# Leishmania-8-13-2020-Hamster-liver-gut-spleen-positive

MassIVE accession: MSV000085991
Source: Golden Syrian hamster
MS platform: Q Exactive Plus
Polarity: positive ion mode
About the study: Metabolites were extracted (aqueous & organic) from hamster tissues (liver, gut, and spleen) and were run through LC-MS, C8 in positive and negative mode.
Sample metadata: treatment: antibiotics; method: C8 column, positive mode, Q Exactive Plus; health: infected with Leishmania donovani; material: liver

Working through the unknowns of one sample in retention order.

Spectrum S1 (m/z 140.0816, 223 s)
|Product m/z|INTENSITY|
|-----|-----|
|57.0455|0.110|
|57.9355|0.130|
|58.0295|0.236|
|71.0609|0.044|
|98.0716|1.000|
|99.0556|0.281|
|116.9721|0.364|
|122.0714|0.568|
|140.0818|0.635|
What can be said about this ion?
C6H10N3O+; most likely C6H9N3O as [M+H]+. No structure assigned. (p = 0.84).
Peak assignments: 140.0818 C6H10N3O+ precursor; 122.0714 C6H8N3+; 99.0556 C4H7N2O+; 98.0716 C4H8N3+; 71.0609 C3H7N2+; 58.0295 C2H4NO+; 57.0455 C2H5N2+

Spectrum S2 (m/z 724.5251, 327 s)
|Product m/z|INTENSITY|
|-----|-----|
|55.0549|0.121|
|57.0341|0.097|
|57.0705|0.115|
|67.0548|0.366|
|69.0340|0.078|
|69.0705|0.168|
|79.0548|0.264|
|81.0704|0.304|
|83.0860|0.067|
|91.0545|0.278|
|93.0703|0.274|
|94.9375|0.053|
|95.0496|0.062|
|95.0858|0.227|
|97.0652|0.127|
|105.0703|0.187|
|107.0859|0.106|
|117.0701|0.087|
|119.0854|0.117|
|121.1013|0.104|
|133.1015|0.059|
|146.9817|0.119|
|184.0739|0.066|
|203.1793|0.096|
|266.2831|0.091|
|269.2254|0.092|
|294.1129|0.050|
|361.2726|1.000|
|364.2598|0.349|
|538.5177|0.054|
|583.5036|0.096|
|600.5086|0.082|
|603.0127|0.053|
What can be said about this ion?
Composition C41H75NO7P+; not identified further. Likely class: Glycerophospholipids. (p = 1.00).
Peak assignments: 364.2598 C22H36O4+•; 294.1129 C18H16NO3+; 203.1793 C15H23+; 184.0739 C5H15NO4P+; 133.1015 C10H13+; 121.1013 C9H13+; 119.0854 C9H11+; 117.0701 C9H9+; 107.0859 C8H11+; 105.0703 C8H9+; 97.0652 C6H9O+; 95.0858 C7H11+; 95.0496 C6H7O+; 93.0703 C7H9+; 91.0545 C7H7+; 83.0860 C6H11+; 81.0704 C6H9+; 79.0548 C6H7+; 69.0705 C5H9+; 69.0340 C4H5O+; 67.0548 C5H7+; 57.0705 C4H9+; 57.0341 C3H5O+; 55.0549 C4H7+

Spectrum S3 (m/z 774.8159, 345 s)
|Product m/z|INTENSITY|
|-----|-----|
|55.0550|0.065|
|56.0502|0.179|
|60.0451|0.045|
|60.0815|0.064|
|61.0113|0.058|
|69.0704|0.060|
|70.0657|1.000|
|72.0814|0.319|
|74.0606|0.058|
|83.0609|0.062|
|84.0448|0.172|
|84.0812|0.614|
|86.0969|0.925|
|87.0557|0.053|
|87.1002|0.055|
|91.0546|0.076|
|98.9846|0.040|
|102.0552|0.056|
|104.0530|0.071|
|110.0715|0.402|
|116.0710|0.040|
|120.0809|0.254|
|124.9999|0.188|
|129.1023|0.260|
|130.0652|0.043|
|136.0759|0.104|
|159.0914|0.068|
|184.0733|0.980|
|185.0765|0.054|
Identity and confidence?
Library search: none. No confident formula. Small ions: 159.0914 C10H11N2+, 120.0809 C8H10N+, 110.0715 C5H8N3+, 102.0552 C4H8NO2+, 91.0546 C7H7+, 87.0557 C3H7N2O+, 86.0969 C5H12N+, 84.0812 C5H10N+, 84.0448 C4H6NO+, 83.0609 C4H7N2+, 74.0606 C3H8NO+, 72.0814 C4H10N+, 70.0657 C4H8N+, 69.0704 C5H9+, 60.0815 C3H10N+, 56.0502 C3H6N+, 55.0550 C4H7+.

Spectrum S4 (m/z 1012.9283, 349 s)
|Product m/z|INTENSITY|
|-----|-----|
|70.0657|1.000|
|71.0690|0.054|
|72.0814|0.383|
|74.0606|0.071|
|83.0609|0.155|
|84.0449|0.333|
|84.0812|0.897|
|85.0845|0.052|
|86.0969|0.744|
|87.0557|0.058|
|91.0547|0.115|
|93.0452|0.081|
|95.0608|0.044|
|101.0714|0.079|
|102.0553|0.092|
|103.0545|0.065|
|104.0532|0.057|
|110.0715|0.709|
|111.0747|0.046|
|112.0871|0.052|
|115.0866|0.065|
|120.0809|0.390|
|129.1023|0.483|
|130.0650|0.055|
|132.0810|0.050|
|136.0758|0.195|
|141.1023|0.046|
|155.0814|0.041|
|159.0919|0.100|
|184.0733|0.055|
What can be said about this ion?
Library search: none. No confident formula. Small ions: 159.0919 C10H11N2+, 130.0650 C9H8N+, 120.0809 C8H10N+, 115.0866 C5H11N2O+, 112.0871 C5H10N3+, 110.0715 C5H8N3+, 103.0545 C8H7+, 102.0553 C4H8NO2+, 101.0714 C4H9N2O+, 93.0452 C5H5N2+, 91.0547 C7H7+, 87.0557 C3H7N2O+, 86.0969 C5H12N+, 84.0812 C5H10N+, 84.0449 C4H6NO+, 83.0609 C4H7N2+, 74.0606 C3H8NO+, 72.0814 C4H10N+, 70.0657 C4H8N+.

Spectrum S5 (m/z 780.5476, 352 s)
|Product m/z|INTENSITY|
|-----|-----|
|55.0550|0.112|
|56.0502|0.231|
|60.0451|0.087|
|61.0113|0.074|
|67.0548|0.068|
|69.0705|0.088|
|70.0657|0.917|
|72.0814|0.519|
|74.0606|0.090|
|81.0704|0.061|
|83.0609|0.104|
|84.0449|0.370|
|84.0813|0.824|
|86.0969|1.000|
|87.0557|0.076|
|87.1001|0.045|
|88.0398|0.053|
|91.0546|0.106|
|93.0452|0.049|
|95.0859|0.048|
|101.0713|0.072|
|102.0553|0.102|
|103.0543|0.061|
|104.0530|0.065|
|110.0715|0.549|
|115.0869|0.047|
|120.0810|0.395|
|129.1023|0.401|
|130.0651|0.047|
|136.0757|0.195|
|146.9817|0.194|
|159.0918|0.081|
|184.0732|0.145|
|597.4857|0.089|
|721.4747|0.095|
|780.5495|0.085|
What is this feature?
Tentatively the lipid PC 34:2 (C42H80NO8P, [M+Na]+). This scan alone may not settle the call. (p = 0.53).
Peak assignments: 780.5495 C42H80NNaO8P+ precursor; 146.9817 C2H5NaO4P+; 136.0757 C8H10NO+; 130.0651 C9H8N+; 120.0810 C8H10N+; 103.0543 C8H7+; 102.0553 C4H8NO2+; 95.0859 C7H11+; 91.0546 C7H7+; 88.0398 C3H6NO2+; 86.0969 C5H12N+; 84.0813 C5H10N+; 84.0449 C4H6NO+; 81.0704 C6H9+; 74.0606 C3H8NO+; 72.0814 C4H10N+; 70.0657 C4H8N+; 69.0705 C5H9+; 67.0548 C5H7+; 60.0451 C2H6NO+; 56.0502 C3H6N+; 55.0550 C4H7+

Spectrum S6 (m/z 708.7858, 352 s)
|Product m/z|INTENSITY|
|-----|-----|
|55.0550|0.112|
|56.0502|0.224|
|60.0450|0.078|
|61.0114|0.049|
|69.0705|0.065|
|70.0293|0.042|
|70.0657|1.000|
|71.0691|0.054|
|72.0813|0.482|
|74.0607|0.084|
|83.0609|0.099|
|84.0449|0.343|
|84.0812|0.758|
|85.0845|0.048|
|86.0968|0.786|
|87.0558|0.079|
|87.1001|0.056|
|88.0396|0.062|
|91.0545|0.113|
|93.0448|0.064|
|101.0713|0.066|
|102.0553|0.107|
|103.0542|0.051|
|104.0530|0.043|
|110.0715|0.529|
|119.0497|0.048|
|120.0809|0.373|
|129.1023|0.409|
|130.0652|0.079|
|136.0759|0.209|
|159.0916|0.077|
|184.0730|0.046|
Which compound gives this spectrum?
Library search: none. No confident formula. Small ions: 159.0916 C10H11N2+, 130.0652 C9H8N+, 120.0809 C8H10N+, 110.0715 C5H8N3+, 103.0542 C8H7+, 102.0553 C4H8NO2+, 101.0713 C4H9N2O+, 93.0448 C5H5N2+, 91.0545 C7H7+, 88.0396 C3H6NO2+, 87.0558 C3H7N2O+, 86.0968 C5H12N+, 84.0812 C5H10N+, 84.0449 C4H6NO+, 83.0609 C4H7N2+, 74.0607 C3H8NO+, 72.0813 C4H10N+, 70.0657 C4H8N+, 69.0705 C5H9+, 60.0450 C2H6NO+, 56.0502 C3H6N+, 55.0550 C4H7+.

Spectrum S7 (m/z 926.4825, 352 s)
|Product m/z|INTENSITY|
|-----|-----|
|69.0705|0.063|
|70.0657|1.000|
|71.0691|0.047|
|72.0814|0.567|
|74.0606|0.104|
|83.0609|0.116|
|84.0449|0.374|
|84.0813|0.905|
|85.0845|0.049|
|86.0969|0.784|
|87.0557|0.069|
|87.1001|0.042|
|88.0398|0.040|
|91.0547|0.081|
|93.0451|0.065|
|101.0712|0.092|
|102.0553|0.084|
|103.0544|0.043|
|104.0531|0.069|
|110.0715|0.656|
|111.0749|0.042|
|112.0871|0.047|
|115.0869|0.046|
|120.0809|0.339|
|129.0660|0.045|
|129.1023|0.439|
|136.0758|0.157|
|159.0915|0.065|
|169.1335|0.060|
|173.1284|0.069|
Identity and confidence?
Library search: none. No confident formula. Small ions: 159.0915 C10H11N2+, 120.0809 C8H10N+, 110.0715 C5H8N3+, 102.0553 C4H8NO2+, 101.0712 C4H9N2O+, 93.0451 C5H5N2+, 91.0547 C7H7+, 87.0557 C3H7N2O+, 86.0969 C5H12N+, 84.0813 C5H10N+, 84.0449 C4H6NO+, 83.0609 C4H7N2+, 74.0606 C3H8NO+, 72.0814 C4H10N+, 70.0657 C4H8N+, 69.0705 C5H9+.

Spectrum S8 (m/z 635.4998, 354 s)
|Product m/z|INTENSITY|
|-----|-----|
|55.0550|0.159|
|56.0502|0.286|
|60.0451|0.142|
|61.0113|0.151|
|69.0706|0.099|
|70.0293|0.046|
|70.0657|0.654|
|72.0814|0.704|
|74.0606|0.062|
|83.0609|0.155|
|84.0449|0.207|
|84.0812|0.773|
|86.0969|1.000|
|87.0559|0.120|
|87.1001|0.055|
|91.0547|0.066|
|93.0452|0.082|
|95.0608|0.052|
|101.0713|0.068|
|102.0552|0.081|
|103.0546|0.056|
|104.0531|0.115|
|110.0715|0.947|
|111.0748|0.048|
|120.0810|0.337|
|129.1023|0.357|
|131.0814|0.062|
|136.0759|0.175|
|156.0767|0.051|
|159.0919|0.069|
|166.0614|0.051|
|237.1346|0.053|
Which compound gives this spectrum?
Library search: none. No confident formula. Small ions: 159.0919 C10H11N2+, 156.0767 C6H10N3O2+, 131.0814 C5H11N2O2+, 120.0810 C8H10N+, 110.0715 C5H8N3+, 103.0546 C8H7+, 102.0552 C4H8NO2+, 101.0713 C4H9N2O+, 95.0608 C5H7N2+, 93.0452 C5H5N2+, 91.0547 C7H7+, 87.0559 C3H7N2O+, 86.0969 C5H12N+, 84.0812 C5H10N+, 84.0449 C4H6NO+, 83.0609 C4H7N2+, 74.0606 C3H8NO+, 72.0814 C4H10N+, 70.0657 C4H8N+, 69.0706 C5H9+, 60.0451 C2H6NO+, 56.0502 C3H6N+, 55.0550 C4H7+.

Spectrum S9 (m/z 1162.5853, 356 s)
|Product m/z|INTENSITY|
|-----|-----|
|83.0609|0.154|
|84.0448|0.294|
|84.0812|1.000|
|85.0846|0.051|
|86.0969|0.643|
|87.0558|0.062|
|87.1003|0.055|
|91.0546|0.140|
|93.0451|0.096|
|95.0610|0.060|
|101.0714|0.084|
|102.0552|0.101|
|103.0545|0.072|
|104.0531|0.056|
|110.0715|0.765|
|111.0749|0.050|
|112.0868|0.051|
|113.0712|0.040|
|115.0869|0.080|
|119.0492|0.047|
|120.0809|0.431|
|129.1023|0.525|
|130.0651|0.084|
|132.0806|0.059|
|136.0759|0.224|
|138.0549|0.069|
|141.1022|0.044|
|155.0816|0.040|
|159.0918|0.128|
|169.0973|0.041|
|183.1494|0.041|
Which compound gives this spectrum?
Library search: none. No confident formula. Small ions: 159.0918 C10H11N2+, 132.0806 C9H10N+, 130.0651 C9H8N+, 120.0809 C8H10N+, 115.0869 C5H11N2O+, 112.0868 C5H10N3+, 110.0715 C5H8N3+, 103.0545 C8H7+, 102.0552 C4H8NO2+, 101.0714 C4H9N2O+, 95.0610 C5H7N2+, 93.0451 C5H5N2+, 91.0546 C7H7+, 87.0558 C3H7N2O+, 86.0969 C5H12N+, 84.0812 C5H10N+, 84.0448 C4H6NO+, 83.0609 C4H7N2+.

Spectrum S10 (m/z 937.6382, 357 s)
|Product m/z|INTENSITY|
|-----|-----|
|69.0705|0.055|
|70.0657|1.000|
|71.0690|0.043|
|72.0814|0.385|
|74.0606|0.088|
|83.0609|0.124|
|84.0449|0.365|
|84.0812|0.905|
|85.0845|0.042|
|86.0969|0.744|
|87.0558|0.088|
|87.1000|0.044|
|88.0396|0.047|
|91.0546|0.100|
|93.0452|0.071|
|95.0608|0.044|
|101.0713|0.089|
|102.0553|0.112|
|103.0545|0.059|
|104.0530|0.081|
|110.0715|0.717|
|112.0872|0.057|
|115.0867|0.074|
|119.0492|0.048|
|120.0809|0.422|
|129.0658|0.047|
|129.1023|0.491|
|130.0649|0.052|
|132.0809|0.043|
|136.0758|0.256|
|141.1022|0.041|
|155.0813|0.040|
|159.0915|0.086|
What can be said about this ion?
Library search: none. No confident formula. Small ions: 159.0915 C10H11N2+, 130.0649 C9H8N+, 120.0809 C8H10N+, 115.0867 C5H11N2O+, 110.0715 C5H8N3+, 103.0545 C8H7+, 102.0553 C4H8NO2+, 101.0713 C4H9N2O+, 93.0452 C5H5N2+, 91.0546 C7H7+, 87.0558 C3H7N2O+, 86.0969 C5H12N+, 84.0812 C5H10N+, 84.0449 C4H6NO+, 83.0609 C4H7N2+, 74.0606 C3H8NO+, 72.0814 C4H10N+, 70.0657 C4H8N+, 69.0705 C5H9+.

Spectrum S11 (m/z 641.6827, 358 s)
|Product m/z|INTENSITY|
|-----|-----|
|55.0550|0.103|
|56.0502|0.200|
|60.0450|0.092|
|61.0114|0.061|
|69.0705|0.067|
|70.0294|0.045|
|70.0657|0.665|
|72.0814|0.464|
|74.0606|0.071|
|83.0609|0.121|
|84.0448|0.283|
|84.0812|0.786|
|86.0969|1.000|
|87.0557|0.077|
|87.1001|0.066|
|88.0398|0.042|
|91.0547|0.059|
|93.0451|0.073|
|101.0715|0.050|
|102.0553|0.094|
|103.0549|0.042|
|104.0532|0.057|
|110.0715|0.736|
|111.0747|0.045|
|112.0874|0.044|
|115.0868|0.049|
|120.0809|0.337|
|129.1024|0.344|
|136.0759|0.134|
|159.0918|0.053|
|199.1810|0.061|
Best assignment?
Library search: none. No confident formula. Small ions: 159.0918 C10H11N2+, 120.0809 C8H10N+, 110.0715 C5H8N3+, 102.0553 C4H8NO2+, 93.0451 C5H5N2+, 91.0547 C7H7+, 87.0557 C3H7N2O+, 86.0969 C5H12N+, 84.0812 C5H10N+, 84.0448 C4H6NO+, 83.0609 C4H7N2+, 74.0606 C3H8NO+, 72.0814 C4H10N+, 70.0657 C4H8N+, 69.0705 C5H9+, 60.0450 C2H6NO+, 56.0502 C3H6N+, 55.0550 C4H7+.

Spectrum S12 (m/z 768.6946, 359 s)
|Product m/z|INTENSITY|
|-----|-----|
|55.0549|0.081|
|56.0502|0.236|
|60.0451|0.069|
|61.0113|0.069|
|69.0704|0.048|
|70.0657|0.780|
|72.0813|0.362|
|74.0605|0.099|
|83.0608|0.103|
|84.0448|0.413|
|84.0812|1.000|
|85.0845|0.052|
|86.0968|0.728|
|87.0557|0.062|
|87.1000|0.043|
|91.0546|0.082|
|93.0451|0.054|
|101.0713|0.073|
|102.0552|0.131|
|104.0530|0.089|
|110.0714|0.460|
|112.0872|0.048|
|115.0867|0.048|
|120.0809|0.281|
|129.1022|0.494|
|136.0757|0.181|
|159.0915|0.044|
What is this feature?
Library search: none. No confident formula. Small ions: 120.0809 C8H10N+, 110.0714 C5H8N3+, 102.0552 C4H8NO2+, 101.0713 C4H9N2O+, 93.0451 C5H5N2+, 91.0546 C7H7+, 87.0557 C3H7N2O+, 86.0968 C5H12N+, 84.0812 C5H10N+, 84.0448 C4H6NO+, 83.0608 C4H7N2+, 74.0605 C3H8NO+, 72.0813 C4H10N+, 70.0657 C4H8N+, 60.0451 C2H6NO+, 56.0502 C3H6N+, 55.0549 C4H7+.

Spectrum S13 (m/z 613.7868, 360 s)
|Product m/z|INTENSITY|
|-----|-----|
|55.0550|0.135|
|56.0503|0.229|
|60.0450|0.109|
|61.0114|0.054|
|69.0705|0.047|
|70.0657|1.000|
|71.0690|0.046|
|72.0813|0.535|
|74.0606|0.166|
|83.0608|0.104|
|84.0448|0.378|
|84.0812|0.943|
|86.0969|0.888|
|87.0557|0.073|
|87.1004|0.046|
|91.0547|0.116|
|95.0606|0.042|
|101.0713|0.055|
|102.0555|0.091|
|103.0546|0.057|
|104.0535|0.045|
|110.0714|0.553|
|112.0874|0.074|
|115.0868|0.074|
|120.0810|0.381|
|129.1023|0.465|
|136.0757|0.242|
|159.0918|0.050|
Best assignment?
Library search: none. No confident formula. Small ions: 159.0918 C10H11N2+, 120.0810 C8H10N+, 115.0868 C5H11N2O+, 110.0714 C5H8N3+, 103.0546 C8H7+, 102.0555 C4H8NO2+, 101.0713 C4H9N2O+, 91.0547 C7H7+, 87.0557 C3H7N2O+, 86.0969 C5H12N+, 84.0812 C5H10N+, 84.0448 C4H6NO+, 83.0608 C4H7N2+, 74.0606 C3H8NO+, 72.0813 C4H10N+, 70.0657 C4H8N+, 60.0450 C2H6NO+, 56.0503 C3H6N+, 55.0550 C4H7+.

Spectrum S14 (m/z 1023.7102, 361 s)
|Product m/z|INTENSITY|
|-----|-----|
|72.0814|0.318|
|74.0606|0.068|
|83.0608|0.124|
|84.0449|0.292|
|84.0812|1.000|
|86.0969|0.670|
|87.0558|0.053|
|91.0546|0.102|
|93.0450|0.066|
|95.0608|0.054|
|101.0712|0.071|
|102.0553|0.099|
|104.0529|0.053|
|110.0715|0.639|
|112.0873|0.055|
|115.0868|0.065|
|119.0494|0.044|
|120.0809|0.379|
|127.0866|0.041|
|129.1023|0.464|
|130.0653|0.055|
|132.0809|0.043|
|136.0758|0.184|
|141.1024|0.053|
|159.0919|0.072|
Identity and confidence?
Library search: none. No confident formula. Small ions: 159.0919 C10H11N2+, 130.0653 C9H8N+, 120.0809 C8H10N+, 115.0868 C5H11N2O+, 110.0715 C5H8N3+, 102.0553 C4H8NO2+, 101.0712 C4H9N2O+, 95.0608 C5H7N2+, 93.0450 C5H5N2+, 91.0546 C7H7+, 87.0558 C3H7N2O+, 86.0969 C5H12N+, 84.0812 C5H10N+, 84.0449 C4H6NO+, 83.0608 C4H7N2+, 74.0606 C3H8NO+, 72.0814 C4H10N+.

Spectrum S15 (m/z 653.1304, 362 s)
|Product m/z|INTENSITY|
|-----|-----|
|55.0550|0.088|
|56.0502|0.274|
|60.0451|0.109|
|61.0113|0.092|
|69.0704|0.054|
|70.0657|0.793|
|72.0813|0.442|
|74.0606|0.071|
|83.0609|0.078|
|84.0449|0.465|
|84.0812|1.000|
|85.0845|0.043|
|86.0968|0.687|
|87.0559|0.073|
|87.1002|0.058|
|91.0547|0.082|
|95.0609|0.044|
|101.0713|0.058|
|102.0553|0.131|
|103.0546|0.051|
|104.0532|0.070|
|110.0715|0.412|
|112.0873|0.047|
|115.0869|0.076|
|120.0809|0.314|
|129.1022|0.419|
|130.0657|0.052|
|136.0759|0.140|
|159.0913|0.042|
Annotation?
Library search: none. No confident formula. Small ions: 130.0657 C9H8N+, 120.0809 C8H10N+, 115.0869 C5H11N2O+, 110.0715 C5H8N3+, 103.0546 C8H7+, 102.0553 C4H8NO2+, 101.0713 C4H9N2O+, 91.0547 C7H7+, 87.0559 C3H7N2O+, 86.0968 C5H12N+, 84.0812 C5H10N+, 84.0449 C4H6NO+, 83.0609 C4H7N2+, 74.0606 C3H8NO+, 72.0813 C4H10N+, 70.0657 C4H8N+, 69.0704 C5H9+, 60.0451 C2H6NO+, 56.0502 C3H6N+, 55.0550 C4H7+.

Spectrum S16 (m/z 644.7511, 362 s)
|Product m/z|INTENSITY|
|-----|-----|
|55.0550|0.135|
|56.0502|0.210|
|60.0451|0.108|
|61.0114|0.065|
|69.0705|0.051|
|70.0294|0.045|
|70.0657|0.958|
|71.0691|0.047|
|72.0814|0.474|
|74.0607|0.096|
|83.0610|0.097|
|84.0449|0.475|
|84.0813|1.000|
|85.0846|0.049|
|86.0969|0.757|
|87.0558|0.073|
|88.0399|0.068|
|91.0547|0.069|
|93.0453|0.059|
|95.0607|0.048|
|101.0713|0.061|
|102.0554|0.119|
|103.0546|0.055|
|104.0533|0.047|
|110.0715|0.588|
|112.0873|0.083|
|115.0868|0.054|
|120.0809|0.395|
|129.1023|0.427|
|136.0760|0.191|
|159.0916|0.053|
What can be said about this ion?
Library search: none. No confident formula. Small ions: 159.0916 C10H11N2+, 120.0809 C8H10N+, 115.0868 C5H11N2O+, 110.0715 C5H8N3+, 103.0546 C8H7+, 102.0554 C4H8NO2+, 101.0713 C4H9N2O+, 93.0453 C5H5N2+, 91.0547 C7H7+, 88.0399 C3H6NO2+, 87.0558 C3H7N2O+, 86.0969 C5H12N+, 84.0813 C5H10N+, 84.0449 C4H6NO+, 83.0610 C4H7N2+, 74.0607 C3H8NO+, 72.0814 C4H10N+, 70.0657 C4H8N+, 69.0705 C5H9+, 60.0451 C2H6NO+, 56.0502 C3H6N+, 55.0550 C4H7+.
